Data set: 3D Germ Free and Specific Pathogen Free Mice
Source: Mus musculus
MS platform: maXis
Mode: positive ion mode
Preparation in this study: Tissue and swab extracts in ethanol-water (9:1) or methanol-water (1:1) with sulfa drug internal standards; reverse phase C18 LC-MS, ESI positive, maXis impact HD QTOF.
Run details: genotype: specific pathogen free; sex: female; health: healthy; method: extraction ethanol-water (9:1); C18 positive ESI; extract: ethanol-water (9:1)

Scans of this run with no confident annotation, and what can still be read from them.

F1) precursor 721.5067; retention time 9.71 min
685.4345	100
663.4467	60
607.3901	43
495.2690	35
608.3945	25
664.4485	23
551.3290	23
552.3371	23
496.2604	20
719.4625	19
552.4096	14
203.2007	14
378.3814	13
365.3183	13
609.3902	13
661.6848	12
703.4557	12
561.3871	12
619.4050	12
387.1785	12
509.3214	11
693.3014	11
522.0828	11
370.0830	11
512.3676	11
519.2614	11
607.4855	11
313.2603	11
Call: Tentative composition C44H70N2O4P+. This ion alone may not settle the call.

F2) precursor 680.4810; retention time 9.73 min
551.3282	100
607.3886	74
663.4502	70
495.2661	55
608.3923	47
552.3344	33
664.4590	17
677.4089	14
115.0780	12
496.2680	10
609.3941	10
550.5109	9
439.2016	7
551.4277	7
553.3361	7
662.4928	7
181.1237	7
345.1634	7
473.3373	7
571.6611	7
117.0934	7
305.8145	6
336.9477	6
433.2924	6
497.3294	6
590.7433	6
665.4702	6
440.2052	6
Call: [M+NH4]+ of C42H63O4P, probably Tris(2,4-di-tert-butylphenyl)phosphate, CC(C)(C)c1ccc(OP(=O)(Oc2ccc(C(C)(C)C)cc2C(C)(C)C)Oc2ccc(C(C)(C)C)cc2C(C)(C)C)c(C(C)(C)C)c1. Confidence 0.71.
Peaks: 439.2016 C26H32O4P+ | 495.2661 C30H40O4P+ (C12H27N lost) | 551.3282 C34H48O4P+ (C8H19N lost) | 551.4277 C40H55O+ (C2H12NO3P lost) | 607.3886 C38H56O4P+ (C4H11N lost) | 663.4502 C42H64O4P+ (NH3 lost) | 664.4590 C42H65O4P+•
Chance of each structure for C42H63O4P [M+NH4]+: Tris(2,4-di-tert-butylphenyl)phosphate, CC(C)(C)c1ccc(OP(=O)(Oc2ccc(C(C)(C)C)cc2C(C)(C)C)Oc2ccc(C(C)(C)C)cc2C(C)(C)C)c(C(C)(C)C)c1: 71% | not listed: 29%

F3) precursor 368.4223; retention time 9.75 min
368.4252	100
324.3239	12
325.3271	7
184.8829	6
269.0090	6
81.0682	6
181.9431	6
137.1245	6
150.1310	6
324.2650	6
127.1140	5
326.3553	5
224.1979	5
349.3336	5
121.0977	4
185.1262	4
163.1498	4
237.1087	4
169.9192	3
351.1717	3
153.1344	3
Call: Tentative composition C25H54N+. This scan alone may not settle the call.

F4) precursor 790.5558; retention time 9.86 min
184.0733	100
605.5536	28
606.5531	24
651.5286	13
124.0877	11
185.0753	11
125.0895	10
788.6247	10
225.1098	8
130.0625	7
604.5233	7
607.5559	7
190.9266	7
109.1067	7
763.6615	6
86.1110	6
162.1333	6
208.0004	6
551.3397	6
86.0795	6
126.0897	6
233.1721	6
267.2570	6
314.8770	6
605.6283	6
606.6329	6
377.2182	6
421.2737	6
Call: Tentatively the lipid PS 36:1 (C42H80NO10P, [M+H]+). Confidence 0.57.
Peaks: 184.0733 C5H15NO4P+ | 208.0004 C5H7NO6P+ | 605.5536 C39H73O4+ (C3H8NO6P lost)

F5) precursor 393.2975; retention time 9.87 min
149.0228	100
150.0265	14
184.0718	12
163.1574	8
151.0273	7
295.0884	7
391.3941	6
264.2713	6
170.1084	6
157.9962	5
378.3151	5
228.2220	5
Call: Ion formula C22H42NaO4+; adduct and structure open. This scan alone may not settle the call.

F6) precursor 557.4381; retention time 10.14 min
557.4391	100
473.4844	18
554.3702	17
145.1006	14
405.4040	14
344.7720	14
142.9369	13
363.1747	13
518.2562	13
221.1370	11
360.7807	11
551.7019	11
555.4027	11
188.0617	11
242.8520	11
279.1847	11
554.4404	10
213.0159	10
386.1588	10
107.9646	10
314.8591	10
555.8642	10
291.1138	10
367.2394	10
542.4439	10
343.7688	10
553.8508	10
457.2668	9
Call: Tentative composition C30H62NaO7+. This ion alone may not settle the call.

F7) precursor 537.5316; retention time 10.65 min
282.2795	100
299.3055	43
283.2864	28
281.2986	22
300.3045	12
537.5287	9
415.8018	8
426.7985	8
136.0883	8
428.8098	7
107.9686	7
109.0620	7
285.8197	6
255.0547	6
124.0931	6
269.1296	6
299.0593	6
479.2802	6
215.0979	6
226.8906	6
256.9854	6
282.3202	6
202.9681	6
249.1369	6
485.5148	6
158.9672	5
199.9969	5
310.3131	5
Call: Ion C34H69N2O2+, likely [M+H]+ of C34H68N2O2; structure open. This scan alone may not settle the call. Confidence 0.70.
Peaks: 282.2795 C18H36NO+ | 299.3055 C18H39N2O+
Chance of each structure for C34H68N2O2 [M+H]+: N-[2-(hexadecanoylamino)ethyl]hexadecanamide, CCCCCCCCCCCCCCCC(=O)NCCNC(=O)CCCCCCCCCCCCCCC: 21% | 2-hexyl-N-[2-(2-hexyldecanoylamino)ethyl]decanamide, CCCCCCCCC(CCCCCC)C(=O)NCCNC(=O)C(CCCCCC)CCCCCCCC: 4% | not listed: 75%

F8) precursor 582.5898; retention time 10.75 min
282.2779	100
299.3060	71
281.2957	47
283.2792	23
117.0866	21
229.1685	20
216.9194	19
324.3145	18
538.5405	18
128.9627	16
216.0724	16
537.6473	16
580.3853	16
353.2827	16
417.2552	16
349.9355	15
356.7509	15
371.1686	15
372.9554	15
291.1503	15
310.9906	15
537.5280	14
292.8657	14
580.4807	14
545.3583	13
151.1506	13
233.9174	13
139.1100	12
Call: Tentative composition C36H76N3O2+. This ion alone may not settle the call.
